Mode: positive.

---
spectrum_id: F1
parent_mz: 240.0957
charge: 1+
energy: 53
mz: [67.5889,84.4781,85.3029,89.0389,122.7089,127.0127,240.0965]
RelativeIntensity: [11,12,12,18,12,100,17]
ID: The ion is C13H17ClNO+. What was isolated is the M+2 isotope of that ion. It comes off at 32.5 min.

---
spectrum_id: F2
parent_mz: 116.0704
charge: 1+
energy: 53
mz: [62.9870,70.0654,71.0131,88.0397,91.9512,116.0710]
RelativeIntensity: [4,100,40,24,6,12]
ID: [M+H]+ of C5H9NO2; best candidate, uncertain: Proline, O=C(O)C1CCCN1. Likely class: Carboxylic acids and derivatives. It comes off at 32.5 min.
Chance of each structure for C5H9NO2 [M+H]+: Proline, O=C(O)C1CCCN1, p=0.59; something else, p=0.41

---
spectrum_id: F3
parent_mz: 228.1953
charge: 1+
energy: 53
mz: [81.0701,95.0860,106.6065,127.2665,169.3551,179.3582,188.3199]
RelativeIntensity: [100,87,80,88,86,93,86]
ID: The ion is C13H26NO2+. Some main peaks are unassigned, so the spectrum may be mixed. It comes off at 32.4 min.

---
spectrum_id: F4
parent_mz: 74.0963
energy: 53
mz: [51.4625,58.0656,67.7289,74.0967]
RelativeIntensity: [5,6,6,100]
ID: The ion is C4H12N+. This scan alone may not settle the call. It comes off at 32.5 min.

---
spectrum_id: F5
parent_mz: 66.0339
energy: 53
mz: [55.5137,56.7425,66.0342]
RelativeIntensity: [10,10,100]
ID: Ion formula probably C4H4N+. Another ion of the same compound would help confirm this. It comes off at 32.5 min.

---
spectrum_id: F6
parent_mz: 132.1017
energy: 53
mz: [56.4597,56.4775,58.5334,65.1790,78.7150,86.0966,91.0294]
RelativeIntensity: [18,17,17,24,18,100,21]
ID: The ion is C6H14NO2+. This scan alone may not settle the call. Some main peaks are unassigned, so the spectrum may be mixed. It comes off at 32.5 min.

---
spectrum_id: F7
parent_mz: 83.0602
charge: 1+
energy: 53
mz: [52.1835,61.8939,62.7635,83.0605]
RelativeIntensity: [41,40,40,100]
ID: The ion is C4H7N2+. This scan alone may not settle the call. Some main peaks are unassigned, so the spectrum may be mixed. It comes off at 32.5 min.

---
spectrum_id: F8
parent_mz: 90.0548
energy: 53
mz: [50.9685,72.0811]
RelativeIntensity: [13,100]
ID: The ion is C3H8NO2+. This scan alone may not settle the call. Some main peaks are unassigned, so the spectrum may be mixed. It comes off at 32.5 min.

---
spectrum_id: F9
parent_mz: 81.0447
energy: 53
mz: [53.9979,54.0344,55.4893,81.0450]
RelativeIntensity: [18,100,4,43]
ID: Ion C4H5N2+, likely [M+H]+ of C4H4N2; structure open. It comes off at 32.5 min.
Chance of each structure for C4H4N2 [M+H]+: Pyrimidine, c1cncnc1, p=0.29; Pyridazine, c1ccnnc1, p=0.07; Pyrazine, c1cnccn1, p=0.07; something else, p=0.57

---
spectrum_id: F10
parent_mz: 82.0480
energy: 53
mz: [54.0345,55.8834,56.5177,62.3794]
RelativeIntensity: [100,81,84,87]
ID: The ion is C4H5N2+. What was isolated is the M+1 isotope of that ion. It comes off at 32.6 min.

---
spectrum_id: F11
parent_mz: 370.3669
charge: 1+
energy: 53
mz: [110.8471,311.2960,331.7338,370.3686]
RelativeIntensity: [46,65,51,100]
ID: The ion is C23H48NO2+. It comes off at 32.5 min.

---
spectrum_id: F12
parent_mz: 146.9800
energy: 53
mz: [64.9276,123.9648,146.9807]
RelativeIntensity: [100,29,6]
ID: Likely inorganic or metal-containing ion. It comes off at 32.5 min.

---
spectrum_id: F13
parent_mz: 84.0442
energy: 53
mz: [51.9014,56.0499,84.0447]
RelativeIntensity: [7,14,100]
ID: Ion C4H6NO+, likely [M+H]+ of C4H5NO; structure open. This scan alone may not settle the call. The spectrum may be mixed. It comes off at 32.5 min.

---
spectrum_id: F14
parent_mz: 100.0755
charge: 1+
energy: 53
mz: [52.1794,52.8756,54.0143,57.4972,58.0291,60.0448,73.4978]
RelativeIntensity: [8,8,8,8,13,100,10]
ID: The ion is C5H10NO+. It comes off at 32.5 min.
Chance of each structure for C5H9NO [M+H]+: alpha-Valerolactam, CCCC1NC1=O, p=0.06; prop-1-en-2-yl ethanimidate, C=C(C)OC(C)=N, p=0.04; N-prop-1-en-2-yloxyethanimine, C=C(C)ON=CC, p=0.04; something else, p=0.86

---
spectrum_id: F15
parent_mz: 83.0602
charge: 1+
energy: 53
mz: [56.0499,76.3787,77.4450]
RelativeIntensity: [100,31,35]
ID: Ion C4H7N2+, likely [M+H]+ of C4H6N2; structure open. This scan alone may not settle the call. It comes off at 32.6 min.
Chance of each structure for C4H6N2 [M+H]+: Fomepizole, Cc1cn[nH]c1, p=0.19; 1-Methylimidazole, Cn1ccnc1, p=0.04; something else, p=0.77

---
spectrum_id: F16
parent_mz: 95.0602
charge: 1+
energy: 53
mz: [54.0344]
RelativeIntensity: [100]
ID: The ion is C5H7N2+. It comes off at 32.5 min.

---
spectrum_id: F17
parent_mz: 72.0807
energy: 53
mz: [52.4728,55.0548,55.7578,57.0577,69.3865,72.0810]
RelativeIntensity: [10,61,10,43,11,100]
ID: Ion C4H10N+, likely [M+H]+ of C4H9N; structure open. It comes off at 32.5 min.
Chance of each structure: Pyrrolidine, C1CCNC1 as [M+H]+, p=0.26; 1-amino-2-methylpropan-2-ol, CC(C)(O)CN as [M+H-H2O]+, p=0.05; something else, p=0.69

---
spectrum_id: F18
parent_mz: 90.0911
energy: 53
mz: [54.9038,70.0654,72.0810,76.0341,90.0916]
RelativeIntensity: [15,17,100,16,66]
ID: Ion C4H12NO+, likely [M+H]+ of C4H11NO; structure open. The spectrum may be mixed. It comes off at 32.5 min.
Chance of each structure for C4H11NO [M+H]+: Dimethylethanolamine, CN(C)CCO, p=0.41; 2-(ethylamino)ethanol, CCNCCO, p=0.11; propan-2-yloxymethanamine, CC(C)OCN, p=0.05; something else, p=0.43

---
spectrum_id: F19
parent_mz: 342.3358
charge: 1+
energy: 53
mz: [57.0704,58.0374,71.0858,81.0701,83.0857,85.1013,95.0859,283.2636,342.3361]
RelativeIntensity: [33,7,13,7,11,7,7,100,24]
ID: [M]+ of C21H44NO2; a weak lead is hexadecanoylcholine, CCCCCCCCCCCCCCCC(=O)OCC[N+](C)(C)C or something close to it. Likely class: Organonitrogen compounds. It comes off at 32.6 min.
Chance of each structure for C21H44NO2 [M]+: hexadecanoylcholine, CCCCCCCCCCCCCCCC(=O)OCC[N+](C)(C)C, p=0.41; something else, p=0.59

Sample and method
Organism: Rattus norvegicus
Instrument: Thermo Q Exactive Orbitrap
Study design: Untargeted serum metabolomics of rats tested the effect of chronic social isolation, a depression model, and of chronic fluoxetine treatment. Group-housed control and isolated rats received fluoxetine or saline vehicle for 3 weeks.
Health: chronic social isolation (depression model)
Material: serum
Treatment: vehicle (saline)
Time: 3 weeks treatment
Sample metadata: group: Chronic social isolation
Study: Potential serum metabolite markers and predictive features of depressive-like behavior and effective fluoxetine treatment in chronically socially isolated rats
